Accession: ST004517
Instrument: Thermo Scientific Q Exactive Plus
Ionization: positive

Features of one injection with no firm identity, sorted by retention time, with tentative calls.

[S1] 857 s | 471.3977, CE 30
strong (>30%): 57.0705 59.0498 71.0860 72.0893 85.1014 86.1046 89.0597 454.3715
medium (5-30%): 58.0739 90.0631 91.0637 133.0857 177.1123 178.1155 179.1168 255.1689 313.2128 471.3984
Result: Best ion formula, uncertain: C23H55N2O7+. This ion alone may not settle the call.
Fragment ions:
- 57.0705: C4H9+
- 59.0498: C3H7O+
- 71.0860: C5H11+
- 85.1014: C6H13+
- 89.0597: C4H9O2+
- 133.0857: C6H13O3+
- 177.1123: C8H17O4+
- 471.3984: C23H55N2O7+ (precursor)

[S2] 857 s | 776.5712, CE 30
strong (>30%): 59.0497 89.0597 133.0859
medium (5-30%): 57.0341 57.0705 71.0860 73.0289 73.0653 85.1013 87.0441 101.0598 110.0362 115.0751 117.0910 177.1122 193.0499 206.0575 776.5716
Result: Likely formula C38H78O14 ([M+NH4]+, ion C38H82NO14+). A better scan would help confirm this.
Ranked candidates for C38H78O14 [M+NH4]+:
- CCCCCCCCCCCCOCCOCCOCCOCCOCCOCCOCCOCCOCCOCCOCCOCCOCCO 38%
- other 62%
Fragment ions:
- 57.0341: C3H5O+
- 57.0705: C4H9+
- 59.0497: C3H7O+
- 71.0860: C5H11+
- 73.0289: C3H5O2+
- 73.0653: C4H9O+
- 85.1013: C6H13+
- 87.0441: C4H7O2+
- 89.0597: C4H9O2+
- 101.0598: C5H9O2+
- 110.0362: C6H6O2+•
- 115.0751: C6H11O2+
- 117.0910: C6H13O2+
- 133.0859: C6H13O3+
- 177.1122: C8H17O4+
- 193.0499: C10H9O4+
- 776.5716: C38H82NO14+ (precursor)

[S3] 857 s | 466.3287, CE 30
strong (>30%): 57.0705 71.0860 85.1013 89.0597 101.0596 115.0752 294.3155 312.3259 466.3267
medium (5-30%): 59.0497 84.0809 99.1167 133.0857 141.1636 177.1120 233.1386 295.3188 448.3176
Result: Likely formula C23H48NO6P ([M+H]+, ion C23H49NO6P+). A better scan would help confirm this. The spectrum may be mixed.
Fragment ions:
- 57.0705: C4H9+
- 59.0497: C3H7O+
- 71.0860: C5H11+
- 84.0809: C5H10N+
- 85.1013: C6H13+
- 99.1167: C7H15+
- 101.0596: C5H9O2+
- 115.0752: C6H11O2+
- 141.1636: C10H21+
- 294.3155: C20H40N+
- 312.3259: C20H42NO+
- 448.3176: C23H47NO5P+
- 466.3267: C23H49NO6P+ (precursor)
